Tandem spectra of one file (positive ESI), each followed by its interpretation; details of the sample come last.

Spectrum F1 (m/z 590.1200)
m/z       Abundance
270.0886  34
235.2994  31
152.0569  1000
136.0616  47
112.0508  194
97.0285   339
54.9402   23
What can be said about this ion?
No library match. No confident formula. Small ions: 112.0508 C4H6N3O+, 97.0285 C5H5O2+. RT 0.4 min.

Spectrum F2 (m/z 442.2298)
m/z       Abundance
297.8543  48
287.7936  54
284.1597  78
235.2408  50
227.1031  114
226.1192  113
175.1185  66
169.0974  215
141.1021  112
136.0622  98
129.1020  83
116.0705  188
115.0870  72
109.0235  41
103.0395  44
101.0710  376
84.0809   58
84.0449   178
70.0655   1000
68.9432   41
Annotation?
Ion C19H32N5O7+, likely [M+H]+ of C19H31N5O7; structure open. Estimated probability 0.90. RT 0.5 min.
Peak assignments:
70.0655 C4H8N+
84.0449 C4H6NO+
84.0809 C5H10N+
101.0710 C4H9N2O+
103.0395 C4H7O3+
115.0870 C5H11N2O+
116.0705 C5H10NO2+
129.1020 C6H13N2O+
136.0622 C5H6N5+
141.1021 C7H13N2O+
169.0974 C8H13N2O2+
175.1185 C6H15N4O2+
226.1192 C10H16N3O3+
227.1031 C10H15N2O4+
284.1597 C13H22N3O4+

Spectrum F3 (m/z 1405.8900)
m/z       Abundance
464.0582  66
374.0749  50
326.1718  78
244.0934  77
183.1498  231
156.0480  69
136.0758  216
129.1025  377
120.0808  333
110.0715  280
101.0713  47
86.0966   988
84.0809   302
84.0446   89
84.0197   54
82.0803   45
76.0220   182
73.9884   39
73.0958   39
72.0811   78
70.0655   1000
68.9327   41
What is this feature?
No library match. No confident formula. Small ions: 136.0758 C8H10NO+, 129.1025 C6H13N2O+, 120.0808 C8H10N+, 110.0715 C5H8N3+, 86.0966 C5H12N+, 84.0809 C5H10N+, 84.0446 C4H6NO+, 72.0811 C4H10N+, 70.0655 C4H8N+. Commonly read as 136.0758 (tyrosine immonium), 120.0808 (phenylalanine immonium), 110.0715 (histidine immonium), though other structures fit. RT 5.4 min.

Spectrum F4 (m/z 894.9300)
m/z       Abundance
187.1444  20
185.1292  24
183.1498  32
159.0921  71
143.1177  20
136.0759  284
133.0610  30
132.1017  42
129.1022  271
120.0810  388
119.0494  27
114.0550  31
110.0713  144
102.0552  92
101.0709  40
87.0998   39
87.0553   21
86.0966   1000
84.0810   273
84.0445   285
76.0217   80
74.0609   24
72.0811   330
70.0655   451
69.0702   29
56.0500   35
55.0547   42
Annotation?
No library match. No confident formula. Small ions: 159.0921 C10H11N2+, 136.0759 C8H10NO+, 129.1022 C6H13N2O+, 120.0810 C8H10N+, 110.0713 C5H8N3+, 102.0552 C4H8NO2+, 86.0966 C5H12N+, 84.0810 C5H10N+, 84.0445 C4H6NO+, 72.0811 C4H10N+, 70.0655 C4H8N+. Commonly read as 136.0759 (tyrosine immonium), 120.0810 (phenylalanine immonium), 86.0966 (leucine or isoleucine immonium), though other structures fit. RT 5.6 min.

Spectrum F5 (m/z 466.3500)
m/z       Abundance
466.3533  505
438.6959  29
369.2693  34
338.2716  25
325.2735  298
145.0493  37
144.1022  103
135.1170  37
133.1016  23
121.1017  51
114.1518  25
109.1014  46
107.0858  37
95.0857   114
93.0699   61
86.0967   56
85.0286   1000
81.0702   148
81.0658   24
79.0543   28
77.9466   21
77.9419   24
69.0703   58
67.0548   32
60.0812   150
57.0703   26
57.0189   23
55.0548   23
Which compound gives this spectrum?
A weak lead: CAR 20:3;O, C27H47NO5, [M+H]+. Estimated probability 0.54. RT 5.9 min.
Peak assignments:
60.0812 C3H10N+
69.0703 C5H9+
81.0702 C6H9+
85.0286 C4H5O2+
86.0967 C5H12N+
93.0699 C7H9+
95.0857 C7H11+
109.1014 C8H13+
121.1017 C9H13+
144.1022 C7H14NO2+
325.2735 C20H37O3+
466.3533 precursor

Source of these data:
Species: Mus musculus
Instrument: Q Exactive
Run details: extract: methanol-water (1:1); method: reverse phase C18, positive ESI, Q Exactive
Study: ABX 3D Mouse Plates 1-16
Tags: 3DMouse
